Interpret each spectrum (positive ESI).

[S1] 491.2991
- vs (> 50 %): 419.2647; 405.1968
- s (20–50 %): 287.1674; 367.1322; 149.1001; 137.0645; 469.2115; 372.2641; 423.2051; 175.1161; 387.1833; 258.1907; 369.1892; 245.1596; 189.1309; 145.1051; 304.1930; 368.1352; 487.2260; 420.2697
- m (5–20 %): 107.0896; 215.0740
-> No annotation. Eluted at 4.7 min.

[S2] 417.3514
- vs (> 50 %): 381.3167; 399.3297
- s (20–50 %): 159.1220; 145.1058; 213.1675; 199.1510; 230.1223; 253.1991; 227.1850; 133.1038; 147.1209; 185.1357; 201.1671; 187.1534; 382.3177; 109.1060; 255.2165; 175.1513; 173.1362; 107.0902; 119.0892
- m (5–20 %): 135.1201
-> No annotation. Eluted at 5.0 min.

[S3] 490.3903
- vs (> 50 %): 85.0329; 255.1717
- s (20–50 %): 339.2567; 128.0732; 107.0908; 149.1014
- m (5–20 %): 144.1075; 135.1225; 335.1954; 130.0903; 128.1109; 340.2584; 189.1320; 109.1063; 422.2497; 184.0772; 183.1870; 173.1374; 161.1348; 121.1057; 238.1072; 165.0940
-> Ion formula probably C30H52NO4+. Eluted at 5.3 min.

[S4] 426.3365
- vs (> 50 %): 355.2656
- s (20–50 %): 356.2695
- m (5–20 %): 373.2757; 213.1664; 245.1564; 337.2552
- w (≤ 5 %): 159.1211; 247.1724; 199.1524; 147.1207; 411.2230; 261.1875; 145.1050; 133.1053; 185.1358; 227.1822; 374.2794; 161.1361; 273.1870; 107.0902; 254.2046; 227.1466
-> Formula candidates: C28H44NO2+ (score 0.27, explains 57%). Eluted at 5.4 min.

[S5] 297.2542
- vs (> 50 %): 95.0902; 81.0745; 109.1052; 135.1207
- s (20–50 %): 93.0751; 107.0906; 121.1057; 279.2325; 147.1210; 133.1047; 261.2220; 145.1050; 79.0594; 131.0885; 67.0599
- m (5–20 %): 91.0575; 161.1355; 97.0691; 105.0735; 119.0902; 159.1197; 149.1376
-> Unassigned. Eluted at 5.8 min.

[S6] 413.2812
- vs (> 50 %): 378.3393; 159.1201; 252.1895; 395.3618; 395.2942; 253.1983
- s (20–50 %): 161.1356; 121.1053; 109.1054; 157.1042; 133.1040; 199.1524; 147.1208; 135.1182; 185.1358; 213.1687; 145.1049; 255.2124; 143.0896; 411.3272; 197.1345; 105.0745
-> Small ions: 135.1182 C10H15+. Eluted at 5.9 min.

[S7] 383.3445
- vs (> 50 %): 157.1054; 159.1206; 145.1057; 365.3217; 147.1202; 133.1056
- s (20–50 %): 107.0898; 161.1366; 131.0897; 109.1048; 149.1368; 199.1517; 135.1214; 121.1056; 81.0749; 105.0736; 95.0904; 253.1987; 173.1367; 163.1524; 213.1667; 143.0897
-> Ion formula probably C26H43N2+. This spectrum alone may not be enough to confirm it. Much of the strong signal is not assigned to this ion. Eluted at 6.7 min.

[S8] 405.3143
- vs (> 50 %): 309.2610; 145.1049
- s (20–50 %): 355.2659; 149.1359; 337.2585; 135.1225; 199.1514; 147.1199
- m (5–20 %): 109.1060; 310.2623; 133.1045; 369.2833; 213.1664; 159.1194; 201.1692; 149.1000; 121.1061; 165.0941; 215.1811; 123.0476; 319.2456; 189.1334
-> Ion formula probably C27H42NaO+. This ion alone may not settle the call. Much of the strong signal is not assigned to this ion. Eluted at 6.8 min.

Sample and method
Organism: Mus musculus
Mass spectrometer: impact
Study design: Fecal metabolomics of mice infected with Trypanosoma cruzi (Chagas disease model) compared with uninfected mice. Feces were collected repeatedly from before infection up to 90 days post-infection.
Sample metadata: latitude and longitude as deposited: 32.84 N, 117.26 W; infection phase: post; extract: 50% methanol; time: day 49 post-infection; health: healthy; method: LC-MS C18 positive ESI, maXis Impact; treatment: uninfected control; material: feces
Tags: Chagas, fecal, Trypanosoma cruzi
